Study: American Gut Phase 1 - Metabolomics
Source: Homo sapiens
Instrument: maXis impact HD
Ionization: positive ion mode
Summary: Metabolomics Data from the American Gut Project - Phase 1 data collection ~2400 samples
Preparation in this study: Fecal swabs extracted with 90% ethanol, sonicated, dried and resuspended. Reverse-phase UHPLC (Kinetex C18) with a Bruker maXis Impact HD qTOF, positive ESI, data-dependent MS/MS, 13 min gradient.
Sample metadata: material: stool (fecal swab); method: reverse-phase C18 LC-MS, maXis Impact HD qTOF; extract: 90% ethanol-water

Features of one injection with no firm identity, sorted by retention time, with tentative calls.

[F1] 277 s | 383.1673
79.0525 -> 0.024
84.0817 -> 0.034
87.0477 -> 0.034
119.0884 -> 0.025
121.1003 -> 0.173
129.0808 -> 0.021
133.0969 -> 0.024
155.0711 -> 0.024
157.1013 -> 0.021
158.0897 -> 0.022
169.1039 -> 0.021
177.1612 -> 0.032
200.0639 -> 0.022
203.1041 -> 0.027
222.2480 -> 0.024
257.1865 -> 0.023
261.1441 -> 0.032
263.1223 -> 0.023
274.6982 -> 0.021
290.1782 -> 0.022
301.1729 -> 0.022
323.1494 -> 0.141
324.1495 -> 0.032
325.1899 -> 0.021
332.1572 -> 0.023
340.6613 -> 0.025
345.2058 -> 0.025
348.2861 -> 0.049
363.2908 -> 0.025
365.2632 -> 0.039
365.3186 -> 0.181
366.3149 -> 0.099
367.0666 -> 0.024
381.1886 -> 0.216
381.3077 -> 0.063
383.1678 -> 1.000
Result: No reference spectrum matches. No formula scored well. Losses from the precursor: C6H12O6 to 203.1041. By mass alone: 121.1003 C9H13+.

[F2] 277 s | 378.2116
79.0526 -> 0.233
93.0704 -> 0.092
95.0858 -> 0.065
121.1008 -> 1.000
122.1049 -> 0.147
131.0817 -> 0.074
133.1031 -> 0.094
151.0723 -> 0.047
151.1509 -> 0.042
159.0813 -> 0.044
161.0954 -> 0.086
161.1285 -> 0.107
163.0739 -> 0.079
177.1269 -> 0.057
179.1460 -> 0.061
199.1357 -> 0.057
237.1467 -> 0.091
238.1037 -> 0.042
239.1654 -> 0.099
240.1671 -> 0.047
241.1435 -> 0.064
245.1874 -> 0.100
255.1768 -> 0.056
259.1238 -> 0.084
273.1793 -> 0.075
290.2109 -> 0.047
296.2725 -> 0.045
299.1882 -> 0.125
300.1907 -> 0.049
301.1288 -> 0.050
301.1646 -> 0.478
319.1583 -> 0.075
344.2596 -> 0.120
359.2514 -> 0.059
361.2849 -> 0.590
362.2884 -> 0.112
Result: Ion formula probably C17H32NO8+. This scan alone may not settle the call.

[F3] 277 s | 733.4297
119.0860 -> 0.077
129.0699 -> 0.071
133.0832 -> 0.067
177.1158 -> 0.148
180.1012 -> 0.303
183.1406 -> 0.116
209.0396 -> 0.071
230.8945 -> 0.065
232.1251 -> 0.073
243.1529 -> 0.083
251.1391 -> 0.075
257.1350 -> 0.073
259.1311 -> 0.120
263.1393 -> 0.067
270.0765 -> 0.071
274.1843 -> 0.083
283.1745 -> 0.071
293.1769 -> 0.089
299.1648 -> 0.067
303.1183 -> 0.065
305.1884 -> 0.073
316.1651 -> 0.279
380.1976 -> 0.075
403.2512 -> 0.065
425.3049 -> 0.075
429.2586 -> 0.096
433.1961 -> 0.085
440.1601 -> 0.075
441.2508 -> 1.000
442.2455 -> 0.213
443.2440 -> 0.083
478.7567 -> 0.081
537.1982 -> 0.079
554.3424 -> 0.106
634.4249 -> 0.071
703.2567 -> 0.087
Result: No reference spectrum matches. No formula scored well. By mass alone: 129.0699 C10H9+.

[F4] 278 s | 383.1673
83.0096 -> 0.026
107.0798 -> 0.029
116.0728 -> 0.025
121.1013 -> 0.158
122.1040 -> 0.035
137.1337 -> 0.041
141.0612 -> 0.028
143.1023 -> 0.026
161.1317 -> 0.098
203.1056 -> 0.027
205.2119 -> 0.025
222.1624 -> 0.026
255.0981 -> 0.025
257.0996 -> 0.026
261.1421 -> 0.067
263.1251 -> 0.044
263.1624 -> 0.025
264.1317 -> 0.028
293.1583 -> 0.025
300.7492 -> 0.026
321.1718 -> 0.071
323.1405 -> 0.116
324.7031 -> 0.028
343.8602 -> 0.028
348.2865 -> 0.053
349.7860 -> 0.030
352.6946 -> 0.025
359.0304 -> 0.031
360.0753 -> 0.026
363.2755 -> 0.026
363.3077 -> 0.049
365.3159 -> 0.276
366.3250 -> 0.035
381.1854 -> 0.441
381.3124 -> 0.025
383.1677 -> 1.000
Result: Ion formula probably C17H28NaO8+. This scan alone may not settle the call.

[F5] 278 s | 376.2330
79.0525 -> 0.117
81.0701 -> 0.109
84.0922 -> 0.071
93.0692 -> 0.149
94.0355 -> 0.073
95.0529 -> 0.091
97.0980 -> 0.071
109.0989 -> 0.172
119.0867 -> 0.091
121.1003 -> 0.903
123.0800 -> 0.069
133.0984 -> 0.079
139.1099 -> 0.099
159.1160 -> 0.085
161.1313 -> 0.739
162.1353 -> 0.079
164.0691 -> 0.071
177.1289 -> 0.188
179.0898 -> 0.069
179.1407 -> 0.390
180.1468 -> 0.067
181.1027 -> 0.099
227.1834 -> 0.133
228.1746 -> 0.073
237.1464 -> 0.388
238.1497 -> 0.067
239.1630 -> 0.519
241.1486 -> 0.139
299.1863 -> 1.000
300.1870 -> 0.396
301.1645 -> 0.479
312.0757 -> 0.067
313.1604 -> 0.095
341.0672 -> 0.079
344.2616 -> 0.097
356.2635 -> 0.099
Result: The ion is C18H34NO7+. This scan alone may not settle the call.

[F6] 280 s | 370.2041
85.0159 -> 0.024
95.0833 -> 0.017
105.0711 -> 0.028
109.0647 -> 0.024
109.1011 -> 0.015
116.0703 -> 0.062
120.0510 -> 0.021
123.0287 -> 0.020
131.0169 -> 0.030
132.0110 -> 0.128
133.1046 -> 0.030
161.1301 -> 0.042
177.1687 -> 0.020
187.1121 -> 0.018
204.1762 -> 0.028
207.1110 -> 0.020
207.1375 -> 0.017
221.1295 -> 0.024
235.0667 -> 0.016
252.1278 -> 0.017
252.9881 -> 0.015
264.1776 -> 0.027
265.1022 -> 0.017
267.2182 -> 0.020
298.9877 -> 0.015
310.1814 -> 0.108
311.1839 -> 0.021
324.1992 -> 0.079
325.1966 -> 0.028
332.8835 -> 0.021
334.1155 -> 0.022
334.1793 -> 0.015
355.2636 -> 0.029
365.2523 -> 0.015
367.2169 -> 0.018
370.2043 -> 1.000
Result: Ion formula probably C19H32NO4S+.

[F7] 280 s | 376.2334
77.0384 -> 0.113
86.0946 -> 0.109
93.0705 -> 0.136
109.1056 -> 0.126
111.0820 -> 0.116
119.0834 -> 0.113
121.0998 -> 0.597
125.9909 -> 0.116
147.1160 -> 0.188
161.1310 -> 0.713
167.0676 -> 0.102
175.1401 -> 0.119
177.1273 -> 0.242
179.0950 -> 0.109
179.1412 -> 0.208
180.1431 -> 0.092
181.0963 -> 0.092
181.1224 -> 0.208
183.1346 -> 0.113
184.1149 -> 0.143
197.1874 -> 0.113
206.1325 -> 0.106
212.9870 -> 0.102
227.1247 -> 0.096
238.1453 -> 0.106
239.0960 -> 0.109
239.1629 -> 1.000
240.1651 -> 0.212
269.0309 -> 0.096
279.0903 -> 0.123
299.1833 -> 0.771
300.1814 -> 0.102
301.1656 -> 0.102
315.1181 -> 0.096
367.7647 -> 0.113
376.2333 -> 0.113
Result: C18H34NO7+; most likely C18H30O7 as [M+NH4]+. No structure assigned. This scan alone may not settle the call. Confidence 0.74.
Assigned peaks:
77.0384 C6H5+
121.0998 C9H13+
147.1160 C11H15+
161.1310 C12H17+
177.1273 C12H17O+
179.1412 C12H19O+
239.1629 C14H23O3+
299.1833 C16H27O5+
376.2333 precursor

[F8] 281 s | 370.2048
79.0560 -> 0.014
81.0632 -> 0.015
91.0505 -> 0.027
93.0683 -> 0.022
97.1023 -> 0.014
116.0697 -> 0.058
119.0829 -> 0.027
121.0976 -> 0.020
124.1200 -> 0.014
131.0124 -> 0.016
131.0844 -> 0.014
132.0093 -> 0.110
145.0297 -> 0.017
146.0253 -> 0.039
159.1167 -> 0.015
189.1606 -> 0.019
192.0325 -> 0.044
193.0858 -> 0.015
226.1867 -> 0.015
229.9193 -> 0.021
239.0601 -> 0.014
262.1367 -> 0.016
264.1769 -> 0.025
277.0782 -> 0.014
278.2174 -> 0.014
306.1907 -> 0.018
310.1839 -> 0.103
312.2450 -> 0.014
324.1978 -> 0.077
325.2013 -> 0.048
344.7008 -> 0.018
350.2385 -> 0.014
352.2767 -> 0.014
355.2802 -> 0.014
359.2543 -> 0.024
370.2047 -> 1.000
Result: Ion formula probably C19H32NO4S+. This scan alone may not settle the call.

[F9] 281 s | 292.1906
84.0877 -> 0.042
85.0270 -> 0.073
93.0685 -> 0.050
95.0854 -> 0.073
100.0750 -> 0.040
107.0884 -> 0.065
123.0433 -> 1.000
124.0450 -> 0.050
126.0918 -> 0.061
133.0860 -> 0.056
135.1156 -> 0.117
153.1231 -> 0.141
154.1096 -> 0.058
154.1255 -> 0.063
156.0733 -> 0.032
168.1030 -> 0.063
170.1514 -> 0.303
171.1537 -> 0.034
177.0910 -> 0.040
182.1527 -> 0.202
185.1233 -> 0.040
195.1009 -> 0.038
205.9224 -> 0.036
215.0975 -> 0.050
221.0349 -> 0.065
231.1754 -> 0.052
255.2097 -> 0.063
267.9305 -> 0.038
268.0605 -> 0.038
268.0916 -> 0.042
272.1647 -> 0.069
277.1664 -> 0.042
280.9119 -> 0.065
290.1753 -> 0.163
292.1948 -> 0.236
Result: C17H26NO3+; most likely C17H25NO3 as [M+H]+. No structure assigned. Confidence 0.83.
Assigned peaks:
85.0270 C4H5O2+
93.0685 C7H9+
95.0854 C7H11+
123.0433 C7H7O2+
135.1156 C10H15+
182.1527 C11H20NO+
Structure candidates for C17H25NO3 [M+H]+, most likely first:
N-[(3,4-dihydroxyphenyl)methyl]-8-methylnon-6-enamide, CC(C)C=CCCCCC(=O)NCc1ccc(O)c(O)c1 0.15
not listed 0.85

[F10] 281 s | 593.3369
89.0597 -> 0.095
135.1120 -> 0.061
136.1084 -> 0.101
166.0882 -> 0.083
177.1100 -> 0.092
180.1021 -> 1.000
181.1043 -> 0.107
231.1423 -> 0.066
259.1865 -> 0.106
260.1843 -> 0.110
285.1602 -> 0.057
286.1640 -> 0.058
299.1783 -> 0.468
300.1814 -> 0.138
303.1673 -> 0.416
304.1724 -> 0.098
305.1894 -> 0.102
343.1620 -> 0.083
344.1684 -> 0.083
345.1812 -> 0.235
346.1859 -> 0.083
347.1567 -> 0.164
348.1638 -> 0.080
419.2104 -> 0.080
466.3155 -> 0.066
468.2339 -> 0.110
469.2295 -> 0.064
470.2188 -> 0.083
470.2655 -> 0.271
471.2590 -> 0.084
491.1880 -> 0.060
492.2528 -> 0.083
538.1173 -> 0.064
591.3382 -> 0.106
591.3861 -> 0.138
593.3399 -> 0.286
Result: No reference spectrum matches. No formula scored well. By mass alone: 135.1120 C5H15N2O2+, 89.0597 C4H9O2+.

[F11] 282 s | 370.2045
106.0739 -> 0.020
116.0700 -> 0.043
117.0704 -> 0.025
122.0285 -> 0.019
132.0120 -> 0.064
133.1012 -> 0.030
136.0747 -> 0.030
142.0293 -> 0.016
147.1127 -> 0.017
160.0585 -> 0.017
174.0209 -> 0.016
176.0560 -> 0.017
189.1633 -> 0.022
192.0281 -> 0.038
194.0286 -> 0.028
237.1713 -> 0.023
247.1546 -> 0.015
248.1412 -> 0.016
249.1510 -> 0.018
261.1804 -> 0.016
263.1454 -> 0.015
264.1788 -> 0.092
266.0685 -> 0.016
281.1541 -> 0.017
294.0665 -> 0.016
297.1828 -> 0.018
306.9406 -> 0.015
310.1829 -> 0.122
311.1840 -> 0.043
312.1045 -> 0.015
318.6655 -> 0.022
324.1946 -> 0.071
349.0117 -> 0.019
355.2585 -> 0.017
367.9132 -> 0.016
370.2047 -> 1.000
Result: Ion formula probably C19H32NO4S+. This scan alone may not settle the call.

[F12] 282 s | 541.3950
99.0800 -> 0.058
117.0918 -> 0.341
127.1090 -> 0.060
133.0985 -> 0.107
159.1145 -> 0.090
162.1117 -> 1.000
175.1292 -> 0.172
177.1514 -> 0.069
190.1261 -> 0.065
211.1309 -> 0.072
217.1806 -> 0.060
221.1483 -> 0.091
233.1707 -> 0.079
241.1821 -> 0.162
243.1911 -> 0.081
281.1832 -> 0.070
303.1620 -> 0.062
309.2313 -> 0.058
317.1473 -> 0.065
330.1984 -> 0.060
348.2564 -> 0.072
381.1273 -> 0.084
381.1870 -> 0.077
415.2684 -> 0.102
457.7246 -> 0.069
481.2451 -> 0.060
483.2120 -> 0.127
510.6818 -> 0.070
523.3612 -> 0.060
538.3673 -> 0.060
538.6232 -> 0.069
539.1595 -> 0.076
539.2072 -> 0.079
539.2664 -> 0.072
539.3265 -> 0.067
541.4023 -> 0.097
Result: Ion formula probably C27H57O10+. This scan alone may not settle the call. Much of the strong signal is not assigned to this ion.

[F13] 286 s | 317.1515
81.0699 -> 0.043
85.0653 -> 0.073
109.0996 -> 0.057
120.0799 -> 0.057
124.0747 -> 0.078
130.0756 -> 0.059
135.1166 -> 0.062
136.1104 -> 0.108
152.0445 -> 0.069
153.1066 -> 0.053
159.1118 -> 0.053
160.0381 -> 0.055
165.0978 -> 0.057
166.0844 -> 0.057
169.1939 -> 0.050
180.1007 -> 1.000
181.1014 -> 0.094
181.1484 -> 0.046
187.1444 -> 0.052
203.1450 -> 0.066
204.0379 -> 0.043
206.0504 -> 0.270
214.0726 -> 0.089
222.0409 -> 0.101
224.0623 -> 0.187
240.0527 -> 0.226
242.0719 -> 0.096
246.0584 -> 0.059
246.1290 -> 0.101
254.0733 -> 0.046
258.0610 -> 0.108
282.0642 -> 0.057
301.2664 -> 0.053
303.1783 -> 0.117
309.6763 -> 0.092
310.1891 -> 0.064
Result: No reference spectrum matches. No formula scored well. By mass alone: 159.1118 C7H15N2O2+, 135.1166 C10H15+, 120.0799 C8H10N+.

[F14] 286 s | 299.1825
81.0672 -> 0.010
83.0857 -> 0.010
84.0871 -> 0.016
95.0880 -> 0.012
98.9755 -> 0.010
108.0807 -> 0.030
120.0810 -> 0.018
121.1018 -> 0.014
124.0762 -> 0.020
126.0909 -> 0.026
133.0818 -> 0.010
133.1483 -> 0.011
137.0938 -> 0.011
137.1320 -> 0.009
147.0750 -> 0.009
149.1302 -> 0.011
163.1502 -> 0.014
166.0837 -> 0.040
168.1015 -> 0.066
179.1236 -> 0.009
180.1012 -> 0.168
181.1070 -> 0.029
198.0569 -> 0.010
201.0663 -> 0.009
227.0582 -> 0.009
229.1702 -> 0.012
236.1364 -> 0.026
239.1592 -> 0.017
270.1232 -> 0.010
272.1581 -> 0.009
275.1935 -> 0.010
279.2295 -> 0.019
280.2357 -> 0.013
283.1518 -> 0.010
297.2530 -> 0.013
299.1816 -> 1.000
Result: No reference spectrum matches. No formula scored well. By mass alone: 137.1320 C10H17+, 126.0909 C7H12NO+, 108.0807 C7H10N+, 83.0857 C6H11+.

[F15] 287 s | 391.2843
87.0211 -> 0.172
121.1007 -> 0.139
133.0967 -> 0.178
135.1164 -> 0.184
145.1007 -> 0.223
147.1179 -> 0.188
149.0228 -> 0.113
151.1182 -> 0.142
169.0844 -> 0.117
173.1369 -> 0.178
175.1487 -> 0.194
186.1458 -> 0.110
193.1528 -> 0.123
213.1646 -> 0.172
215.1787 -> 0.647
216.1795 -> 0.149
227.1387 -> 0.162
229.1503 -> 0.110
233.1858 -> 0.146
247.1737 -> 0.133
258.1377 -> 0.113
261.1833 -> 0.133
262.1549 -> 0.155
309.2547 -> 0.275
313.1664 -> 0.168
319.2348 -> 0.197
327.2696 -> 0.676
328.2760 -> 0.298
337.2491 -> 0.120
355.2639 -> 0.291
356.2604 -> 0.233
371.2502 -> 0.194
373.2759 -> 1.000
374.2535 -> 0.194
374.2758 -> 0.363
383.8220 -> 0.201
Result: The ion is C24H39O4+.

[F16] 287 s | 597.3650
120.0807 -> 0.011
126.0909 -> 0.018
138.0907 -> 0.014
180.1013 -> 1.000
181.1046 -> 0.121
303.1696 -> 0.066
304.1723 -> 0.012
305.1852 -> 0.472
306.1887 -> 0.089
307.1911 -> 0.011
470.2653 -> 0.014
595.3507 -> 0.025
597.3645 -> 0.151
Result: Likely Stercobilinogen, CCC1C(=O)NC(Cc2[nH]c(Cc3[nH]c(CC4NC(=O)C(C)C4CC)c(C)c3CCC(=O)O)c(CCC(=O)O)c2C)C1C (C33H48N4O6, [M+H]+). Class: Tetrapyrroles and derivatives. Confidence 0.72.
Assigned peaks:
180.1013 C10H14NO2+
303.1696 C17H23N2O3+
305.1852 C17H25N2O3+
597.3645 precursor
Structure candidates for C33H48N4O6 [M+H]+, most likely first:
Stercobilinogen, CCC1C(=O)NC(Cc2[nH]c(Cc3[nH]c(CC4NC(=O)C(C)C4CC)c(C)c3CCC(=O)O)c(CCC(=O)O)c2C)C1C 0.72
not listed 0.28
